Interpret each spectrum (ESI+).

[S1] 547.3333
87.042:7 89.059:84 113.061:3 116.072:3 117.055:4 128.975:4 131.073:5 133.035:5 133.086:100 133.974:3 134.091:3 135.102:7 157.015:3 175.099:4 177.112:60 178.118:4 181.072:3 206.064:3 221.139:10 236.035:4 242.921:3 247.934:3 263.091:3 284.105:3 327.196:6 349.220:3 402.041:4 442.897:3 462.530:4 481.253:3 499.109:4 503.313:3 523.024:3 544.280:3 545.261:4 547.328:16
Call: Tentatively dodecaethylene glycol, OCCOCCOCCOCCOCCOCCOCCOCCOCCOCCOCCOCCO (C24H50O13, [M+H]+). Likely class: Organooxygen compounds. Estimated probability 0.67. It comes off at 2.1 min.
Peaks:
- 89.059 C4H9O2+
- 133.086 C6H13O3+
- 135.102 C6H15O3+
- 177.112 C8H17O4+
- 221.139 C10H21O5+
- 547.328 C24H51O13+ (precursor)
Possible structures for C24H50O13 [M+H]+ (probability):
- dodecaethylene glycol, OCCOCCOCCOCCOCCOCCOCCOCCOCCOCCOCCOCCO (67%)
- other (33%)

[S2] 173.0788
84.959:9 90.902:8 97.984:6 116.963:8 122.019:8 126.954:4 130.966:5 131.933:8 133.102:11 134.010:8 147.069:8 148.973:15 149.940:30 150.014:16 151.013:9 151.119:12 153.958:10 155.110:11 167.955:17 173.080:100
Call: Best ion formula, uncertain: C6H14NaO4+. The call may need more than this one scan. Much of the strong signal is not assigned to this ion. It comes off at 2.1 min.

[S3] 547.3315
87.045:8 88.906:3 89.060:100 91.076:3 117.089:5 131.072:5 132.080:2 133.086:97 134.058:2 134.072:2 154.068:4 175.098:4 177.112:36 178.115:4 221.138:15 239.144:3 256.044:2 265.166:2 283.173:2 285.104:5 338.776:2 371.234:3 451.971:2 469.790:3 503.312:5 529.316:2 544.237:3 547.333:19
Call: Tentatively dodecaethylene glycol, OCCOCCOCCOCCOCCOCCOCCOCCOCCOCCOCCOCCO (C24H50O13, [M+H]+). Likely class: Organooxygen compounds. Estimated probability 0.68. It comes off at 2.2 min.
Peaks:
- 89.060 C4H9O2+
- 133.086 C6H13O3+
- 177.112 C8H17O4+
- 221.138 C10H21O5+
- 547.333 C24H51O13+ (precursor)
Possible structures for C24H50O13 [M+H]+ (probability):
- dodecaethylene glycol, OCCOCCOCCOCCOCCOCCOCCOCCOCCOCCOCCOCCO (68%)
- other (32%)

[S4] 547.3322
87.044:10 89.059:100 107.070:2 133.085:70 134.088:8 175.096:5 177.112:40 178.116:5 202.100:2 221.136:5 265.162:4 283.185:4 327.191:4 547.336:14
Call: Tentatively dodecaethylene glycol, OCCOCCOCCOCCOCCOCCOCCOCCOCCOCCOCCOCCO (C24H50O13, [M+H]+). Likely class: Organooxygen compounds. Estimated probability 0.68. It comes off at 2.2 min.
Peaks:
- 87.044 C4H7O2+
- 89.059 C4H9O2+
- 133.085 C6H13O3+
- 175.096 C8H15O4+
- 177.112 C8H17O4+
- 547.336 C24H51O13+ (precursor)
Possible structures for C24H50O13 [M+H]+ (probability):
- dodecaethylene glycol, OCCOCCOCCOCCOCCOCCOCCOCCOCCOCCOCCOCCO (68%)
- other (32%)

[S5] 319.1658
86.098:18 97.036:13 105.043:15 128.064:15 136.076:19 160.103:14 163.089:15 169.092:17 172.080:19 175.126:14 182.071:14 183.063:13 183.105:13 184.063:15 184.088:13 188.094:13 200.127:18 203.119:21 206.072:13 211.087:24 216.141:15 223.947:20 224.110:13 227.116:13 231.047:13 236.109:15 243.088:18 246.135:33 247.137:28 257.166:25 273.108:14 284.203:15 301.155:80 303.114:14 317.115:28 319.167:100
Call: Best ion formula, uncertain: C17H23N2O4+. This scan alone may not settle the call. It comes off at 2.2 min.

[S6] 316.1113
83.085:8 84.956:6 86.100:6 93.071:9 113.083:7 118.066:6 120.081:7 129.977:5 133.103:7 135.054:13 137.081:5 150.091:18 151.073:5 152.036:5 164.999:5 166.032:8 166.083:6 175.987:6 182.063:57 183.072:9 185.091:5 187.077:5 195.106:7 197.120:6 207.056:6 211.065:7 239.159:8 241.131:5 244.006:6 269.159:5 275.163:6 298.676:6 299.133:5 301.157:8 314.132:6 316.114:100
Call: Small ions: 150.091 C9H12NO+, 120.081 C8H10N+, 113.083 C4H9N4+, 83.085 C6H11+. It comes off at 2.2 min.

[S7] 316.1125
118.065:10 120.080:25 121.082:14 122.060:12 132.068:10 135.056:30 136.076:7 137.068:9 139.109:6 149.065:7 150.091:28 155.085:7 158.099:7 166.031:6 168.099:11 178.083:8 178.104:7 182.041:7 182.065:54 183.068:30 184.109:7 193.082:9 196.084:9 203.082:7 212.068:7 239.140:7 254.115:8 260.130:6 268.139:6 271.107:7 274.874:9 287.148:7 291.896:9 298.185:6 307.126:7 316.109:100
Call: Small ions: 150.091 C9H12NO+, 136.076 C8H10NO+, 122.060 C7H8NO+, 120.080 C8H10N+, 118.065 C8H8N+. Often a marker: 120.080 (phenylalanine immonium); isomers are possible. It comes off at 2.2 min.

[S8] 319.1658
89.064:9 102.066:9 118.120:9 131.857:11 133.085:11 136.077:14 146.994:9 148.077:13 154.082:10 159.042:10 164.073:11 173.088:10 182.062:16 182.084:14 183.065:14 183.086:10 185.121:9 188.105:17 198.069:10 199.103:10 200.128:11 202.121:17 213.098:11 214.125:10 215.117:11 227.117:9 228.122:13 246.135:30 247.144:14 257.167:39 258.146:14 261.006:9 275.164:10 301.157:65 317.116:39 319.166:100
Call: Best ion formula, uncertain: C17H23N2O4+. This scan alone may not settle the call. It comes off at 2.2 min.

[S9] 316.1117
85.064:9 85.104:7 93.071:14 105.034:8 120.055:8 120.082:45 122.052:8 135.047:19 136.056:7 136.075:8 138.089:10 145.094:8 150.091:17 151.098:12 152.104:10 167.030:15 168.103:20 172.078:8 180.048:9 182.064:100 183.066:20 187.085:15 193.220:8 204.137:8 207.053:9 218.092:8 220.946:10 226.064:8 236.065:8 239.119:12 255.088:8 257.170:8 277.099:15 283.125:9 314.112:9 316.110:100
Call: Small ions: 151.098 C7H11N4+, 136.075 C8H10NO+. It comes off at 2.2 min.

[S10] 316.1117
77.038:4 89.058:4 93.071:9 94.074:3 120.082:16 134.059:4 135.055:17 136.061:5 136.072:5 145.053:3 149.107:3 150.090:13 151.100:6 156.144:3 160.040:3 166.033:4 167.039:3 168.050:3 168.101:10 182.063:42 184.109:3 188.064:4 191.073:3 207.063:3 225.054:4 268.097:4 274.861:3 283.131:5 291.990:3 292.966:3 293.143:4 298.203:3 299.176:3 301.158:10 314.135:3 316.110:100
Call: Likely 5-O-Desmethyl Omeprazole Sulfide, COc1c(C)cnc(CSc2nc3ccc(O)cc3[nH]2)c1C (C16H17N3O2S, [M+H]+). Likely class: Benzimidazoles. Estimated probability 0.70. It comes off at 2.2 min.
Peaks:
- 77.038 C6H5+ phenyl
- 120.082 C8H10N+
- 135.055 C7H7N2O+ (*c1nc2ccc(O)cc2[nH]1)
- 149.107 C9H13N2+
- 151.100 C9H13NO+•
- 166.033 C8H8NOS+
- 168.101 C9H14NO2+
- 182.063 C9H12NOS+ (*SCc1ncc(C)c(OC)c1C)
- 283.131 C16H17N3O2+•
- 316.110 C16H18N3O2S+ (precursor)
Possible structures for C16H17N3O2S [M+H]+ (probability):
- 5-O-Desmethyl Omeprazole Sulfide, COc1c(C)cnc(CSc2nc3ccc(O)cc3[nH]2)c1C (70%)
- other (30%)

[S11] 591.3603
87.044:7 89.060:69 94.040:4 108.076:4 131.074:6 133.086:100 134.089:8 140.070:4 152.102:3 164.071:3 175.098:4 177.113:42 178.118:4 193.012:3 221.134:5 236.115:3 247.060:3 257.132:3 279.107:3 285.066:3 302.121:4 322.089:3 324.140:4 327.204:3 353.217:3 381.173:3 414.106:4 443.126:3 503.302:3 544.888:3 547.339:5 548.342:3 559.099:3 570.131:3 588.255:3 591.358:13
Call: Likely HO-PEG13-OH, OCCOCCOCCOCCOCCOCCOCCOCCOCCOCCOCCOCCOCCO (C26H54O14, [M+H]+). Likely class: Organooxygen compounds. Estimated probability 0.89. It comes off at 2.3 min.
Peaks:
- 87.044 C4H7O2+
- 89.060 C4H9O2+ (*CCOCCO)
- 133.086 C6H13O3+ (*CCOCCOCCO)
- 177.113 C8H17O4+ (*CCOCCOCCOCCO)
- 591.358 C26H55O14+ (precursor)
Possible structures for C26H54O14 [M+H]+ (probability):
- HO-PEG13-OH, OCCOCCOCCOCCOCCOCCOCCOCCOCCOCCOCCOCCOCCO (89%)
- other (11%)

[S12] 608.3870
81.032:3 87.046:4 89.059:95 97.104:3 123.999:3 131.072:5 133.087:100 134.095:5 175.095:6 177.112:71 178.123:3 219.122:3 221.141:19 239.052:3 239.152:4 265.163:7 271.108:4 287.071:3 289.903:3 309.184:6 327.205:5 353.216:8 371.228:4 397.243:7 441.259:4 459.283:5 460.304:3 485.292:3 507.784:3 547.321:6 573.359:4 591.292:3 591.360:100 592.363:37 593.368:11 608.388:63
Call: Likely HO-PEG13-OH, OCCOCCOCCOCCOCCOCCOCCOCCOCCOCCOCCOCCOCCO (C26H54O14, [M+NH4]+). Likely class: Organooxygen compounds. Estimated probability 0.84. It comes off at 2.3 min.
Peaks:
- 89.059 C4H9O2+ (*CCOCCO)
- 133.087 C6H13O3+ (*CCOCCOCCO)
- 177.112 C8H17O4+ (*CCOCCOCCOCCO)
- 221.141 C13H19NO2+•
- 309.184 C21H25O2+
- 371.228 C16H35O9+ (*OCCOCCOCCOCCOCCOCCOCCOCCO)
- 591.360 C26H55O14+ (NH3 lost)
- 608.388 C26H58NO14+ (precursor)
Possible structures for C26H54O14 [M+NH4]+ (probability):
- HO-PEG13-OH, OCCOCCOCCOCCOCCOCCOCCOCCOCCOCCOCCOCCOCCO (84%)
- other (16%)

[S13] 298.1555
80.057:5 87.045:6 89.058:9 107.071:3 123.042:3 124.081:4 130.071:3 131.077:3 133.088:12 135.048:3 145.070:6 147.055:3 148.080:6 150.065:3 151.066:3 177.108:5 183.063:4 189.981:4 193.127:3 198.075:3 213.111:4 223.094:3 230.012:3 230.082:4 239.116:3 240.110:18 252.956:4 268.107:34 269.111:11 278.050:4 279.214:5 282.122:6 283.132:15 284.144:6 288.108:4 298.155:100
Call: Best ion formula, uncertain: C17H20N3O2+. This scan alone may not settle the call. It comes off at 2.3 min.

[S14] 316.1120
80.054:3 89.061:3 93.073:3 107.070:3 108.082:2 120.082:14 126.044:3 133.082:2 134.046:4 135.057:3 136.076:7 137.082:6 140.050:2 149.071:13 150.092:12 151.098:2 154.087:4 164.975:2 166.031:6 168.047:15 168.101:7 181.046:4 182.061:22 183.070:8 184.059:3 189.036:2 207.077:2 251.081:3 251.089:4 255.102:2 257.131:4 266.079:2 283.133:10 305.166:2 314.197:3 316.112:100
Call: The ion is C16H18N3O2S+. This scan alone may not settle the call. It comes off at 2.3 min.

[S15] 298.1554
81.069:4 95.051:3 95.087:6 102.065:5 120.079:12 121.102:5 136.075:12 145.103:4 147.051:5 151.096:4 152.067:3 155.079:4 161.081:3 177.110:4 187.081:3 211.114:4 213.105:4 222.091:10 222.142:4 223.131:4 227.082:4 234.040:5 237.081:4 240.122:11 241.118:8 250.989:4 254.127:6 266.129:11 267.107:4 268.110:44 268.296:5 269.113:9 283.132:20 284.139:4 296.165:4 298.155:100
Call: Best ion formula, uncertain: C17H20N3O2+. It comes off at 2.3 min.

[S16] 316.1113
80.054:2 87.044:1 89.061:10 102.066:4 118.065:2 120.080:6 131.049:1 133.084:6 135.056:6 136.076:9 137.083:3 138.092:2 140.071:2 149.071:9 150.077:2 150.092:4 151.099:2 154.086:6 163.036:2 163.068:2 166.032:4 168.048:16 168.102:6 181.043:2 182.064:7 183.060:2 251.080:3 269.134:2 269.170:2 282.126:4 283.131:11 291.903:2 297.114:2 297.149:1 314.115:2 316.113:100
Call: [M+H]+ of C16H17N3O2S; a weak lead is 5-O-Desmethyl Omeprazole Sulfide, COc1c(C)cnc(CSc2nc3ccc(O)cc3[nH]2)c1C or something close to it. Likely class: Benzimidazoles. Estimated probability 0.50. It comes off at 2.3 min.
Peaks:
- 87.044 C4H7O2+
- 102.066 C3H8N3O+
- 118.065 C8H8N+
- 131.049 C9H7O+
- 135.056 C7H7N2O+
- 136.076 C8H10NO+
- 137.083 C8H11NO+•
- 138.092 C8H12NO+
- 140.071 C7H10NO2+
- 149.071 C8H9N2O+
- 150.092 C9H12NO+
- 151.099 C9H13NO+•
- 154.086 C8H12NO2+
- 166.032 C8H8NOS+
- 168.048 C8H10NOS+
- 168.102 C9H14NO2+
- 181.043 C8H9N2OS+
- 182.064 C9H12NOS+
- 283.131 C16H17N3O2+•
- 316.113 C16H18N3O2S+ (precursor)
Possible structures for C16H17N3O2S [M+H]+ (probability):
- 5-O-Desmethyl Omeprazole Sulfide, COc1c(C)cnc(CSc2nc3ccc(O)cc3[nH]2)c1C (40%)
- Omeprazole 4-desmethylthioether, COc1ccc2nc(SCc3[nH]cc(C)c(=O)c3C)[nH]c2c1 (27%)
- COc1ccc2nc(SCc3nccc(OC)c3C)[nH]c2c1 (4%)
- other (29%)

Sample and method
Sample origin: Homo sapiens
Acquired on: maXis
Material: feces (swab extract)
Extract: 90% ethanol
Title: AMG 500 09202016
MassIVE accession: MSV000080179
